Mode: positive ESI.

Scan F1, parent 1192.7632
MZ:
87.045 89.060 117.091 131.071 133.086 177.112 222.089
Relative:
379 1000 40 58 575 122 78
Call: Low-mass fragments fit 133.086 C6H13O3+, 131.071 C6H11O3+, 89.060 C4H9O2+, 87.045 C4H7O2+. Formula: undetermined. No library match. tR 309 s.

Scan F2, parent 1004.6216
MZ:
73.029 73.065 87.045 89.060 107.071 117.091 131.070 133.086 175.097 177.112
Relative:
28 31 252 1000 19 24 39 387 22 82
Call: [M+NH4]+ of C44H90O23, probably OCCOCCOCCOCCOCCOCCOCCOCCOCCOCCOCCOCCOCCOCCOCCOCCOCCOCCOCCOCCOCCOCCO. tR 294 s.
Chance of each structure for C44H90O23 [M+NH4]+: OCCOCCOCCOCCOCCOCCOCCOCCOCCOCCOCCOCCOCCOCCOCCOCCOCCOCCOCCOCCOCCOCCO (75%) | something else (25%)
Fragment ions: 87.045: C4H7O2+ | 89.060: C4H9O2+ | 133.086: C6H13O3+ | 177.112: C8H17O4+

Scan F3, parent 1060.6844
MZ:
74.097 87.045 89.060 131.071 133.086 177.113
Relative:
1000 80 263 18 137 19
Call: Low-mass fragments fit 133.086 C6H13O3+, 89.060 C4H9O2+, 87.045 C4H7O2+, 74.097 C4H12N+. Formula: undetermined. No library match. tR 295 s.

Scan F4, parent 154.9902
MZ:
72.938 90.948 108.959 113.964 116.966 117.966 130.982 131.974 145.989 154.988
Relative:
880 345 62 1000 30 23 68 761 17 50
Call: Reads as inorganic or metal-containing ion. tR 326 s.

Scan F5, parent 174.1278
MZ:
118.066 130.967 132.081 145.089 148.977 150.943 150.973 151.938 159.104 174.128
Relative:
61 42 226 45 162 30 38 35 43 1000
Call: Tentatively 2,2,4-Trimethyl-1,2-dihydroquinoline, CC1=CC(C)(C)Nc2ccccc21 or a related isomer (C12H15N, [M+H]+). tR 308 s.
Chance of each structure for C12H15N [M+H]+: 2,2,4-Trimethyl-1,2-dihydroquinoline, CC1=CC(C)(C)Nc2ccccc21 (38%) | something else (62%)
Fragment ions: 118.066: C8H8N+ (loss of C4H8) | 132.081: C9H10N+ (loss of C3H6) | 145.089: C10H11N+• | 159.104: C11H13N+• | 174.128: precursor

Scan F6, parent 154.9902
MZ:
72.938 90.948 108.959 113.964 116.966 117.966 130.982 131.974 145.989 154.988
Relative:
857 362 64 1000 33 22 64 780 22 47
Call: Reads as inorganic or metal-containing ion. tR 297 s.

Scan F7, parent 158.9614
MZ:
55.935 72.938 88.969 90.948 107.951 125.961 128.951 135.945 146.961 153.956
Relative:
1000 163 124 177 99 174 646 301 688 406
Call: Reads as inorganic or metal-containing ion. tR 323 s.

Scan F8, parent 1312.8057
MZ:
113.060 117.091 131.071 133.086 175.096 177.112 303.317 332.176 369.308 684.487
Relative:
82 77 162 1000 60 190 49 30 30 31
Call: C58H122NO30+; most likely C58H118O30 as [M+NH4]+. No structure assigned. tR 324 s.
Chance of each structure for C58H118O30 [M+NH4]+: OCCOCCOCCOCCOCCOCCOCCOCCOCCOCCOCCOCCOCCOCCOCCOCCOCCOCCOCCOCCOCCOCCOCCOCCOCCOCCOCCOCCOCCO (46%) | something else (54%)
Fragment ions: 113.060: C6H9O2+ | 117.091: C6H13O2+ | 131.071: C6H11O3+ | 133.086: C6H13O3+ | 175.096: C8H15O4+ | 177.112: C8H17O4+

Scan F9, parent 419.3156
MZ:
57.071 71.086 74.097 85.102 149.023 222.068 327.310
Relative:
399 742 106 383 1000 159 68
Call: C26H43O4+; most likely C26H42O4 as [M+H]+. No structure assigned. tR 297 s.
Chance of each structure for C26H42O4 [M+H]+: Diisononyl phthalate, CC(C)CCCCCCOC(=O)c1ccccc1C(=O)OCCCCCCC(C)C (30%) | Bis(3,5,5-trimethylhexyl) phthalate, CC(CCOC(=O)c1ccccc1C(=O)OCCC(C)CC(C)(C)C)CC(C)(C)C (5%) | bis(2,4-dimethylheptyl) benzene-1,2-dicarboxylate, CCCC(C)CC(C)COC(=O)c1ccccc1C(=O)OCC(C)CC(C)CCC (3%) | something else (62%)
Fragment ions: 57.071: C4H9+ | 71.086: C5H11+ | 85.102: C6H13+ | 149.023: C8H5O3+

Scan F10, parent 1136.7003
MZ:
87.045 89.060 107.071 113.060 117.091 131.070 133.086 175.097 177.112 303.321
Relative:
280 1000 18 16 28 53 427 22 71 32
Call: Tentatively OCCOCCOCCOCCOCCOCCOCCOCCOCCOCCOCCOCCOCCOCCOCCOCCOCCOCCOCCOCCOCCOCCOCCOCCOCCO (C50H102O26, [M+NH4]+). tR 309 s.
Chance of each structure for C50H102O26 [M+NH4]+: OCCOCCOCCOCCOCCOCCOCCOCCOCCOCCOCCOCCOCCOCCOCCOCCOCCOCCOCCOCCOCCOCCOCCOCCOCCO (67%) | something else (33%)
Fragment ions: 87.045: C4H7O2+ | 89.060: C4H9O2+ | 131.070: C6H11O3+ | 133.086: C6H13O3+ | 177.112: C8H17O4+

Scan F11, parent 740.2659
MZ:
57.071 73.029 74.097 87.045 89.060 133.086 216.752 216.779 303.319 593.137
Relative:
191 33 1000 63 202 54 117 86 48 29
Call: Low-mass fragments fit 133.086 C6H13O3+, 89.060 C4H9O2+, 87.045 C4H7O2+, 74.097 C4H12N+, 57.071 C4H9+. Candidate ion formulas, none certain: C27H52NO18P2+ (score 0.22, explains 84%); C32H48NNaO15P+ (score 0.19, explains 84%). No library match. tR 314 s.

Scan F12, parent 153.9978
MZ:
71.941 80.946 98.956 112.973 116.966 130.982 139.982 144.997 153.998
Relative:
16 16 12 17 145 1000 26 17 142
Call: Reads as inorganic or metal-containing ion. tR 330 s.

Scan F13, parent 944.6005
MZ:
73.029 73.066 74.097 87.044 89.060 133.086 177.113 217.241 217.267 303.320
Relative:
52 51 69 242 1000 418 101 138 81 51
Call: Best ion formula, uncertain: C42H90NO21+. tR 284 s.
Fragment ions: 73.029: C3H5O2+ | 73.066: C4H9O+ | 87.044: C4H7O2+ | 89.060: C4H9O2+ | 133.086: C6H13O3+ | 177.113: C8H17O4+

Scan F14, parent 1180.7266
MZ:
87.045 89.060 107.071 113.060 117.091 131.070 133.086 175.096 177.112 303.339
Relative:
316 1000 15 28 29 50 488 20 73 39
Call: Tentatively OCCOCCOCCOCCOCCOCCOCCOCCOCCOCCOCCOCCOCCOCCOCCOCCOCCOCCOCCOCCOCCOCCOCCOCCOCCOCCO (C52H106O27, [M+NH4]+). tR 313 s.
Chance of each structure for C52H106O27 [M+NH4]+: OCCOCCOCCOCCOCCOCCOCCOCCOCCOCCOCCOCCOCCOCCOCCOCCOCCOCCOCCOCCOCCOCCOCCOCCOCCOCCO (56%) | something else (44%)
Fragment ions: 87.045: C4H7O2+ | 89.060: C4H9O2+ | 131.070: C6H11O3+ | 133.086: C6H13O3+ | 177.112: C8H17O4+

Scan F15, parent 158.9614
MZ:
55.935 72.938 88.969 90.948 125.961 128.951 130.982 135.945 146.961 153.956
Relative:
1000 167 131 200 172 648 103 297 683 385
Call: Reads as inorganic or metal-containing ion. tR 297 s.

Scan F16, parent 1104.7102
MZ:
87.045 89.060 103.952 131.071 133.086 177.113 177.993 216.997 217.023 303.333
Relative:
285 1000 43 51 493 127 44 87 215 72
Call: Best ion formula, uncertain: C50H106NO24+. tR 300 s.
Fragment ions: 87.045: C4H7O2+ | 89.060: C4H9O2+ | 131.071: C6H11O3+ | 133.086: C6H13O3+ | 177.113: C8H17O4+ | 217.023: C7H7NO7+•

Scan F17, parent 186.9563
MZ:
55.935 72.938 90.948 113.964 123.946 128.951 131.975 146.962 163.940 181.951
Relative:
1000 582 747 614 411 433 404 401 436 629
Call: Reads as inorganic or metal-containing ion. tR 296 s.

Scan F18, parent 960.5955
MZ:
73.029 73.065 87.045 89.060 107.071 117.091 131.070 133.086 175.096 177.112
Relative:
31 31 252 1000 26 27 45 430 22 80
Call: [M+NH4]+ of C42H86O22, probably OCCOCCOCCOCCOCCOCCOCCOCCOCCOCCOCCOCCOCCOCCOCCOCCOCCOCCOCCOCCOCCO. tR 289 s.
Chance of each structure for C42H86O22 [M+NH4]+: OCCOCCOCCOCCOCCOCCOCCOCCOCCOCCOCCOCCOCCOCCOCCOCCOCCOCCOCCOCCOCCO (77%) | something else (23%)
Fragment ions: 87.045: C4H7O2+ | 89.060: C4H9O2+ | 131.070: C6H11O3+ | 133.086: C6H13O3+ | 177.112: C8H17O4+

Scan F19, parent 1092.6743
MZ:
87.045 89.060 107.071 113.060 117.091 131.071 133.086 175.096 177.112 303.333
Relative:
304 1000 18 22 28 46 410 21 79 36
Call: [M+NH4]+ of C48H98O25, probably OCCOCCOCCOCCOCCOCCOCCOCCOCCOCCOCCOCCOCCOCCOCCOCCOCCOCCOCCOCCOCCOCCOCCOCCO. tR 305 s.
Chance of each structure for C48H98O25 [M+NH4]+: OCCOCCOCCOCCOCCOCCOCCOCCOCCOCCOCCOCCOCCOCCOCCOCCOCCOCCOCCOCCOCCOCCOCCOCCO (71%) | something else (29%)
Fragment ions: 87.045: C4H7O2+ | 89.060: C4H9O2+ | 131.071: C6H11O3+ | 133.086: C6H13O3+ | 177.112: C8H17O4+

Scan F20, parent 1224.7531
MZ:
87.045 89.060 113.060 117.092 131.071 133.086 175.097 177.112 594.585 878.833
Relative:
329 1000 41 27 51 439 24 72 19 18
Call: C54H114NO28+; most likely C54H110O28 as [M+NH4]+. No structure assigned. tR 317 s.
Chance of each structure for C54H110O28 [M+NH4]+: heptacosaethylene glycol, OCCOCCOCCOCCOCCOCCOCCOCCOCCOCCOCCOCCOCCOCCOCCOCCOCCOCCOCCOCCOCCOCCOCCOCCOCCOCCOCCO (43%) | something else (57%)
Fragment ions: 87.045: C4H7O2+ | 89.060: C4H9O2+ | 113.060: C6H9O2+ | 131.071: C6H11O3+ | 133.086: C6H13O3+ | 177.112: C8H17O4+

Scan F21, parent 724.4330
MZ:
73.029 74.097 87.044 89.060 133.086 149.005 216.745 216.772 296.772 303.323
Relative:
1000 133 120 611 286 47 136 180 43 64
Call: C31H66NO17+; most likely C31H62O17 as [M+NH4]+. No structure assigned. tR 285 s.
Chance of each structure for C31H62O17 [M+NH4]+: O=C(O)CCOCCOCCOCCOCCOCCOCCOCCOCCOCCOCCOCCOCCOCCOCCO (15%) | O=COCCOCCOCCOCCOCCOCCOCCOCCOCCOCCOCCOCCOCCOCCOCCO (in silico) (10%) | COC(=O)COCCOCCOCCOCCOCCOCCOCCOCCOCCOCCOCCOCCOCCOCCO (8%) | something else (67%)
Fragment ions: 73.029: C3H5O2+ | 87.044: C4H7O2+ | 89.060: C4H9O2+ | 133.086: C6H13O3+

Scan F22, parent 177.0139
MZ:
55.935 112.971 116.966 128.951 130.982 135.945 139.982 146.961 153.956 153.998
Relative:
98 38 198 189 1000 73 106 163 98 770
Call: Reads as inorganic or metal-containing ion. tR 301 s.

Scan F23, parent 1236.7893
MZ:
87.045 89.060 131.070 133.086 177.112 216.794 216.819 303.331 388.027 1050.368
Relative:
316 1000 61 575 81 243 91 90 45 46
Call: Low-mass fragments fit 133.086 C6H13O3+, 131.070 C6H11O3+, 89.060 C4H9O2+, 87.045 C4H7O2+. Formula: undetermined. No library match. tR 313 s.

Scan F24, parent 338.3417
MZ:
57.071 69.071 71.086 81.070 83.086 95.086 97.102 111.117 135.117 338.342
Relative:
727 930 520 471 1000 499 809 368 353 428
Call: C22H44NO+; most likely C22H43NO as [M+H]+. No structure assigned. tR 293 s.
Fragment ions: 57.071: C4H9+ | 69.071: C5H9+ | 71.086: C5H11+ | 81.070: C6H9+ | 83.086: C6H11+ | 95.086: C7H11+ | 97.102: C7H13+ | 111.117: C8H15+ | 135.117: C10H15+ | 338.342: precursor

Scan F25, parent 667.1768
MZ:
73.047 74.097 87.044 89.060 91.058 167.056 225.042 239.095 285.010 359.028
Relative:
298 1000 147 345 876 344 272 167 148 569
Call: Reads as siloxane background ion. A better scan would help confirm this. tR 319 s.

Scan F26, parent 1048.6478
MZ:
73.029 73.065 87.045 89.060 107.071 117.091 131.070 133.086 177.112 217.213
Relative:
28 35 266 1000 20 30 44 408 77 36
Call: Tentatively OCCOCCOCCOCCOCCOCCOCCOCCOCCOCCOCCOCCOCCOCCOCCOCCOCCOCCOCCOCCOCCOCCOCCO (C46H94O24, [M+NH4]+). tR 300 s.
Chance of each structure for C46H94O24 [M+NH4]+: OCCOCCOCCOCCOCCOCCOCCOCCOCCOCCOCCOCCOCCOCCOCCOCCOCCOCCOCCOCCOCCOCCOCCO (67%) | something else (33%)
Fragment ions: 87.045: C4H7O2+ | 89.060: C4H9O2+ | 131.070: C6H11O3+ | 133.086: C6H13O3+ | 177.112: C8H17O4+

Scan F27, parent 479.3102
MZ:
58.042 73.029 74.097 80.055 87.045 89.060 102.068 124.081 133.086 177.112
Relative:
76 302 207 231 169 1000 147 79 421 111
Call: Low-mass fragments fit 133.086 C6H13O3+, 89.060 C4H9O2+, 87.045 C4H7O2+, 74.097 C4H12N+, 73.029 C3H5O2+. Candidate ion formulas, none certain: C26H43N2O6+ (score 0.13, explains 69%). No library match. tR 330 s.

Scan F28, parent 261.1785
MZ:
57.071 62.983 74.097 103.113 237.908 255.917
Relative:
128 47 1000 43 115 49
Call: Low-mass fragments fit 74.097 C4H12N+, 57.071 C4H9+. Formula: undetermined. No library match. tR 287 s.

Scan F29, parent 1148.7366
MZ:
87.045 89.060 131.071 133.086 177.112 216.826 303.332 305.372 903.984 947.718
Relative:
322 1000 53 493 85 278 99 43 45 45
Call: Low-mass fragments fit 133.086 C6H13O3+, 131.071 C6H11O3+, 89.060 C4H9O2+, 87.045 C4H7O2+. Formula: undetermined. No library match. tR 305 s.

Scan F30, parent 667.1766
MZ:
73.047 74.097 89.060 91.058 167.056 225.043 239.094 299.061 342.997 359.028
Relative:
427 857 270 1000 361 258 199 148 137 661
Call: Reads as siloxane background ion. tR 297 s.

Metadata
Mass spectrometer: Q Exactive HF
Run type: blank
Dataset: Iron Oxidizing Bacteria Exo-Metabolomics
